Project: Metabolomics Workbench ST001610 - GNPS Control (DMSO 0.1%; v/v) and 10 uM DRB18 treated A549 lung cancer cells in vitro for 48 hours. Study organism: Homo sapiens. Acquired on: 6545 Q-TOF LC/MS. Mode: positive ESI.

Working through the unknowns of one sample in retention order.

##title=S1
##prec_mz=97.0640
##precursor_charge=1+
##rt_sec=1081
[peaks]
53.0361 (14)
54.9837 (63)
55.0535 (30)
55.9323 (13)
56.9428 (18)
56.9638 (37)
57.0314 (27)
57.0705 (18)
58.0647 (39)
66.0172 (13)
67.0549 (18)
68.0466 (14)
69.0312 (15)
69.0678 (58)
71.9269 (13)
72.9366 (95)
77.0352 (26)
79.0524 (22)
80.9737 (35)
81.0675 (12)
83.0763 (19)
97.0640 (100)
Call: Best ion formula, uncertain: C6H9O+. Much of the strong signal is not assigned to this ion.

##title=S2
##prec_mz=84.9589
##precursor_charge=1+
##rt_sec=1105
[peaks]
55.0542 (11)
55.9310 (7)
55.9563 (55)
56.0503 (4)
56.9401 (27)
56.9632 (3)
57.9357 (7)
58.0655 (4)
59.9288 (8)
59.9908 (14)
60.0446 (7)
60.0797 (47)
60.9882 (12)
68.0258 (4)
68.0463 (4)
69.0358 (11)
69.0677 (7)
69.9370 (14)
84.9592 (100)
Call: No formula scored well. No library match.

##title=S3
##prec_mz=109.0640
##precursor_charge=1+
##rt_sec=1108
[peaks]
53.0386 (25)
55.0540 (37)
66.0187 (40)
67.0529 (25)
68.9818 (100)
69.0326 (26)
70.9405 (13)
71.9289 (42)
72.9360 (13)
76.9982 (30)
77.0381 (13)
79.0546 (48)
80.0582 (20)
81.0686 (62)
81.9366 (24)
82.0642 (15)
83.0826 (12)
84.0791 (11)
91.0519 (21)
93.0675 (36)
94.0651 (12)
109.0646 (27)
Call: Mass differences fit CO to 81.0686, CH2O to 79.0546, CH4O to 77.0381, C2H2O to 67.0529. Small ions: 79.0546 C6H7+, 77.0381 C6H5+, 55.0540 C4H7+, 53.0386 C4H5+. No formula scored well. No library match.

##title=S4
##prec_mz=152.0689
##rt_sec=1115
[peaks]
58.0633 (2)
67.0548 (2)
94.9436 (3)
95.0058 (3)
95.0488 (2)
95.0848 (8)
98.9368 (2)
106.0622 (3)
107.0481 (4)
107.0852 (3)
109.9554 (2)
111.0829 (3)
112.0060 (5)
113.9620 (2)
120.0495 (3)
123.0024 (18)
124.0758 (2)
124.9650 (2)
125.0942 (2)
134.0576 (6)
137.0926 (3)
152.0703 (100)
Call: Mass differences fit H2O to 134.0576, CH3NO to 107.0481. Small ions: 124.0758 C7H10NO+, 67.0548 C5H7+. No formula scored well. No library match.

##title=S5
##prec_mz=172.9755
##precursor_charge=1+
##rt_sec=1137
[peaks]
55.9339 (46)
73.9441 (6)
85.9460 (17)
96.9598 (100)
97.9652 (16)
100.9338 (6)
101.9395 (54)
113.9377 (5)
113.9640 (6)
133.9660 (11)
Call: Likely inorganic or metal-containing ion.

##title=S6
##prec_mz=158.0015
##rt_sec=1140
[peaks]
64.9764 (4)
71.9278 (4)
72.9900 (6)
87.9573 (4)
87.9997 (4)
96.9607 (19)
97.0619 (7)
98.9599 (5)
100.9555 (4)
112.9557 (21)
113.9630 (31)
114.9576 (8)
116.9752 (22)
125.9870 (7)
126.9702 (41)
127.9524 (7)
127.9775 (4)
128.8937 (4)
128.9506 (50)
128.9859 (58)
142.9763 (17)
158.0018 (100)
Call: Likely inorganic or metal-containing ion.

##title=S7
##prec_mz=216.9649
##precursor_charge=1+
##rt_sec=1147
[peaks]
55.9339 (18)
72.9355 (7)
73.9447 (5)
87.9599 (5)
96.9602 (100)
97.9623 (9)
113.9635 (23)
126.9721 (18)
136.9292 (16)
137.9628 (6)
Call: Likely inorganic or metal-containing ion.

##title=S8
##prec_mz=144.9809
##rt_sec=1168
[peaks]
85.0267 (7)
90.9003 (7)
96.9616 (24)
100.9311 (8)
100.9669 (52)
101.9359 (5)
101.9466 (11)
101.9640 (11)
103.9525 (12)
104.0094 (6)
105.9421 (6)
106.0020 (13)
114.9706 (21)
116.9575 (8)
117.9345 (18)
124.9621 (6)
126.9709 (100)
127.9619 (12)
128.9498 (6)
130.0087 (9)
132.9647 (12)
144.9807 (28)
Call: Tentatively Ethephon, O=P(O)(O)CCCl (C2H6ClO3P, [M+H]+).

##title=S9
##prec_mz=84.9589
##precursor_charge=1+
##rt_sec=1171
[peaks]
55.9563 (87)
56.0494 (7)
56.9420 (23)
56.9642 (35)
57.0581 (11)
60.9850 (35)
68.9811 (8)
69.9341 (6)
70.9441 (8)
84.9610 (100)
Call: Likely inorganic or metal-containing ion.

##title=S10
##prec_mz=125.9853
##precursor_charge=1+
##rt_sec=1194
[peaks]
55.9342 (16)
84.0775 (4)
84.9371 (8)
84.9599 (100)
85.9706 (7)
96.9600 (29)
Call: Likely inorganic or metal-containing ion.

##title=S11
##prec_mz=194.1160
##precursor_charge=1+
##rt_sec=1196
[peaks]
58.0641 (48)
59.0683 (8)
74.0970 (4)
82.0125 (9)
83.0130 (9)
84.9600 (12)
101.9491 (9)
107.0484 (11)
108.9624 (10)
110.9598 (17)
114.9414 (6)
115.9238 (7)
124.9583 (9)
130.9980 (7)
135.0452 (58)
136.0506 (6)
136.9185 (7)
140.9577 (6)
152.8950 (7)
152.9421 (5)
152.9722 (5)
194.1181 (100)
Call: C11H16NO2+; most likely C11H15NO2 as [M+H]+. No structure assigned.

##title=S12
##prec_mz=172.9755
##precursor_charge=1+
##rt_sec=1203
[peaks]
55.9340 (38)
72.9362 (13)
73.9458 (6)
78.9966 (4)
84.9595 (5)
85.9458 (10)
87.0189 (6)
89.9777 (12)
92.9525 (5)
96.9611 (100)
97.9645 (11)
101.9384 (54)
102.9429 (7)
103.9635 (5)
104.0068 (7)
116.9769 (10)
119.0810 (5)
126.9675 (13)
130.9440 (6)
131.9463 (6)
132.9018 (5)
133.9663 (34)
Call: Likely inorganic or metal-containing ion.

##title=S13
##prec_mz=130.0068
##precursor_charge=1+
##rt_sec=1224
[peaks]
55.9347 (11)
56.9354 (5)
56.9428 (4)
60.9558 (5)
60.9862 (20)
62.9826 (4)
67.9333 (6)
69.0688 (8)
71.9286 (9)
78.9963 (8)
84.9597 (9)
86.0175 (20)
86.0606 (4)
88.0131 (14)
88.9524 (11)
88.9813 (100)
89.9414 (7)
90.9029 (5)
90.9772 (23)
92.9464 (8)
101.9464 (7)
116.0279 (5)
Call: Mass differences fit CO2 to 86.0175. No formula scored well. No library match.

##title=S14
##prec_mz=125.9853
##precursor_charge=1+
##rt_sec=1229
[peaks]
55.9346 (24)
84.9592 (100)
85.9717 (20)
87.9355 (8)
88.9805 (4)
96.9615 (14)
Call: Likely inorganic or metal-containing ion.

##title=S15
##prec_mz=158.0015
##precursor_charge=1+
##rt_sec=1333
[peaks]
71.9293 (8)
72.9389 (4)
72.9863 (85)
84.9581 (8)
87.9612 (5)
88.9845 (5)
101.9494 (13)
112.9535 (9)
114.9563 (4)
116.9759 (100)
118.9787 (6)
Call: Likely inorganic or metal-containing ion.

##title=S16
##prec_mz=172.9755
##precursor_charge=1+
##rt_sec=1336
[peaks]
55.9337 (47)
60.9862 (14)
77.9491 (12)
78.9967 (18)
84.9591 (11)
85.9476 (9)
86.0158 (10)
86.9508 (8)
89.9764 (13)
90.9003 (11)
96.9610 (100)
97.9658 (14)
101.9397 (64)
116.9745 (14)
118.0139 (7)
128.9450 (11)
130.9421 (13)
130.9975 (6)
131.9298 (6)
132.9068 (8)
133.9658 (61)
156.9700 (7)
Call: Likely inorganic or metal-containing ion.

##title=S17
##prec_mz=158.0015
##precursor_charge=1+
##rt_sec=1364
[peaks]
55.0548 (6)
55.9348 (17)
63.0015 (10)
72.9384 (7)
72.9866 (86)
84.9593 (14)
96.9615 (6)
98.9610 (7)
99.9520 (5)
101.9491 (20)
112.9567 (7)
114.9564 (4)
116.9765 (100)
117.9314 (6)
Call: Likely inorganic or metal-containing ion.

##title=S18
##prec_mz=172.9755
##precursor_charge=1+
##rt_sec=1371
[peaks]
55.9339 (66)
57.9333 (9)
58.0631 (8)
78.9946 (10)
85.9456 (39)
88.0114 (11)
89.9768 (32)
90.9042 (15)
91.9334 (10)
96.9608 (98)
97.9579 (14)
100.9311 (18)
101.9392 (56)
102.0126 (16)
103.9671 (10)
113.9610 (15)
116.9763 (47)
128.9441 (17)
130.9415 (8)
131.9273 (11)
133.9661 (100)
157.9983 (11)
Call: Likely inorganic or metal-containing ion.

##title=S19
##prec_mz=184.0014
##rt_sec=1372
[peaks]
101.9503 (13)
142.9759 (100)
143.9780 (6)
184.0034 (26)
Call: Likely inorganic or metal-containing ion.

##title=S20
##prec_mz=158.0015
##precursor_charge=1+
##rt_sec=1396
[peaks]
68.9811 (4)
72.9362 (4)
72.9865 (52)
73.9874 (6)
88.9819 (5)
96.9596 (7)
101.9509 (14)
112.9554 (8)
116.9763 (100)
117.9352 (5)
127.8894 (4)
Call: Likely inorganic or metal-containing ion.

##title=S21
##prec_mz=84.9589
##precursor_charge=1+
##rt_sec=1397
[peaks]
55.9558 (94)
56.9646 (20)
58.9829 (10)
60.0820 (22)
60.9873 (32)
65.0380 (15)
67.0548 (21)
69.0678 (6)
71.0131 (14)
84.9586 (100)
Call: Likely inorganic or metal-containing ion.

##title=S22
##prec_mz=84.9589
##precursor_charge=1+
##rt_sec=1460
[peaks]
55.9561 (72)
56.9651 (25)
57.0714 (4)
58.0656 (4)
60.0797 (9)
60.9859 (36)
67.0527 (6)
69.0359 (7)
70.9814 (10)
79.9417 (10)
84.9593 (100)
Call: Likely inorganic or metal-containing ion.
